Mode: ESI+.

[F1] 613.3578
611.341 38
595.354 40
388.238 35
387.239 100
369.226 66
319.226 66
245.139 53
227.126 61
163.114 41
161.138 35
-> No annotation. Elutes at 5.5 min.

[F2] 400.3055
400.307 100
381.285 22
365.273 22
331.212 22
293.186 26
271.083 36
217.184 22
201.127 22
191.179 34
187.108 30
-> Not annotated. Elutes at 5.5 min.

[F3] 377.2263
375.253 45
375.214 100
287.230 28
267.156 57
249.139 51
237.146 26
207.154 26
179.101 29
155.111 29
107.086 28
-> Fragments with one fitting formula: 107.086 C8H11+. Elutes at 5.6 min.

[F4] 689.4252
689.421 53 C39H61O10+ precursor
687.428 49
671.417 50 C39H59O9+ (loss of H2O)
483.309 100 C30H43O5+
465.299 75 C30H41O4+
319.206 26 C23H27O+
257.157 26
186.103 27
173.133 35 C13H17+
151.110 26
-> Best ion formula, uncertain: C39H61O10+. Elutes at 6.0 min.

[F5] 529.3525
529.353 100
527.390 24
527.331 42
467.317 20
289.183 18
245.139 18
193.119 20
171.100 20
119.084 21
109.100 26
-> Best ion formula, uncertain: C30H50NaO6+. This scan alone may not settle the call. Elutes at 6.5 min.

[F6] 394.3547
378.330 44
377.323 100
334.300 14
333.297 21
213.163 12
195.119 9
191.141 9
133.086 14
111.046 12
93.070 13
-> Fragments with one fitting formula: 93.070 C7H9+. Elutes at 6.7 min.

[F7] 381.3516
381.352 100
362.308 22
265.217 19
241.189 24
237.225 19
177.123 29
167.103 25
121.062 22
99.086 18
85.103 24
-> No annotation. Elutes at 6.9 min.

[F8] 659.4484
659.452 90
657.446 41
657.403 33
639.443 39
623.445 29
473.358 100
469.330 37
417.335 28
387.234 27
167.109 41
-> Neutral losses: HF to 639.443. Elutes at 6.9 min.

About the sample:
Instrument: maXis
Run type: blank
Study: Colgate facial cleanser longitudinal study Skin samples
Tags: Facial cleanser, skin, temporal
Repository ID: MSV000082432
